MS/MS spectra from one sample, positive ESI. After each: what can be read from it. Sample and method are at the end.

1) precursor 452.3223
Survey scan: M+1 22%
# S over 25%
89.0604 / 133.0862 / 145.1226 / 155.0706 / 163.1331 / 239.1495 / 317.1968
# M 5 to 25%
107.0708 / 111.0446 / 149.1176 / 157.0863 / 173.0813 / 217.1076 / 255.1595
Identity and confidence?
[M+NH4]+ of C22H42O8, probably Bis[2-(2-butoxyethoxy)ethyl] hexandioate, CCCCOCCOCCOC(=O)CCCCC(=O)OCCOCCOCCCC. Observed at 19.8 min. Energy setting: 27.5.
Ranked candidates for C22H42O8 [M+NH4]+: Bis[2-(2-butoxyethoxy)ethyl] hexandioate, CCCCOCCOCCOC(=O)CCCCC(=O)OCCOCCOCCCC (72%); other (28%)

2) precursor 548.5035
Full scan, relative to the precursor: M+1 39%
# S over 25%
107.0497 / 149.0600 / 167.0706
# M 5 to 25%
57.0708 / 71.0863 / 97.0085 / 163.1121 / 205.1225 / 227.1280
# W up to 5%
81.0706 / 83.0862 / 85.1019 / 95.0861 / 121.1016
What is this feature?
Likely Irganox 1076, CCCCCCCCCCCCCCCCCCOC(=O)CCc1cc(C(C)(C)C)c(O)c(C(C)(C)C)c1 or a close isomer (C35H62O3, [M+NH4]+). Likely class: Fatty Acyls. Observed at 19.9 min. Energy setting: 27.5.
Ranked candidates for C35H62O3 [M+NH4]+: Irganox 1076, CCCCCCCCCCCCCCCCCCOC(=O)CCc1cc(C(C)(C)C)c(O)c(C(C)(C)C)c1 (83%); other (17%)

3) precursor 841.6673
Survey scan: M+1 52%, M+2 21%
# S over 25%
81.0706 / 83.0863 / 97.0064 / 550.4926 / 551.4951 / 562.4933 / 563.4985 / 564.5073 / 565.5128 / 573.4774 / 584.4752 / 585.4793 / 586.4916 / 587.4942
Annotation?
Best ion formula, uncertain: C51H94KO6+. Observed at 19.9 min. Energy setting: 27.5.

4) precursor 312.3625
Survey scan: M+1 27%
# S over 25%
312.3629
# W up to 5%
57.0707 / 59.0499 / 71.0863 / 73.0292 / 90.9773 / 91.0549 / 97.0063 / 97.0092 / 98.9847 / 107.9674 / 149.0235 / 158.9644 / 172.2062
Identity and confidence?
Best ion formula, uncertain: C21H46N+. This spectrum alone may not be enough to confirm it. Observed at 19.8 min. Energy setting: 27.5.

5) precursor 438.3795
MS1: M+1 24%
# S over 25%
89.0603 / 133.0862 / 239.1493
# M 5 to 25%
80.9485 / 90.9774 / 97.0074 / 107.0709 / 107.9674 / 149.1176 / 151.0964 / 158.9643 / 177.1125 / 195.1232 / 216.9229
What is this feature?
Likely formula C23H48O6 ([M+NH4]+, ion C23H52NO6+). Likely class: Organooxygen compounds. Observed at 19.8 min. Energy setting: 27.5.
Ranked candidates for C23H48O6 [M+NH4]+: 2-[2-[2-[2-(2-tridecoxyethoxy)ethoxy]ethoxy]ethoxy]ethanol, CCCCCCCCCCCCCOCCOCCOCCOCCOCCO (13%); CCCCCCCCCCCC(C)OCCOCCOCCOCCOCCO (in silico) (8%); CCCCCCCC(CCCCC)OCCOCCOCCOCCOCCO (3%); other (76%)

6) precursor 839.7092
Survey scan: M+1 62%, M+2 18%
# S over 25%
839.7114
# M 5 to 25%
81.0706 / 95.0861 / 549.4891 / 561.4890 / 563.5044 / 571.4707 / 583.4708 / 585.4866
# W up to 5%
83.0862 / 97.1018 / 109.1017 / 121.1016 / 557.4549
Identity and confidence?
Best ion formula, uncertain: C52H96NaO6+. Observed at 19.9 min. Energy setting: 27.5.

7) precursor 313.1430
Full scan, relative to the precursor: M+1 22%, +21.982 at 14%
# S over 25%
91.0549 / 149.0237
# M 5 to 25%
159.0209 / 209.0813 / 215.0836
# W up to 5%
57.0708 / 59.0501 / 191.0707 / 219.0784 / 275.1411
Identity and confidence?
Likely Benzyl butyl phthalate, CCCCOC(=O)c1ccccc1C(=O)OCc1ccccc1 or a close isomer (C19H20O4, [M+H]+). Likely class: Benzene and substituted derivatives. Observed at 19.9 min. Energy setting: 27.5.
Ranked candidates for C19H20O4 [M+H]+: Benzyl butyl phthalate, CCCCOC(=O)c1ccccc1C(=O)OCc1ccccc1 (83%); other (17%)

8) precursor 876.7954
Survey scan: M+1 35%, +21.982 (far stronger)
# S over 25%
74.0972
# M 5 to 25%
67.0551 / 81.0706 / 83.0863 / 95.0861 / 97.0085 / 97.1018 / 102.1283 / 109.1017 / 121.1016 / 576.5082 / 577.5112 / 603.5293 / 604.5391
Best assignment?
By mass alone: 109.1017 C8H13+, 95.0861 C7H11+, 81.0706 C6H9+, 74.0972 C4H12N+, 67.0551 C5H7+. No formula scored well. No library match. Observed at 19.9 min. Energy setting: 27.5.

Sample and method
Source: Homo sapiens
Acquired on: Thermo Q Exactive Orbitrap
Run details: extract: hexane phase; method: hexane phase; reversed phase C18; positive mode; material: Adipocyte spheroids; time: day 12; strain: TERT-hWA; treatment: adipogenic differentiation cocktail
Title: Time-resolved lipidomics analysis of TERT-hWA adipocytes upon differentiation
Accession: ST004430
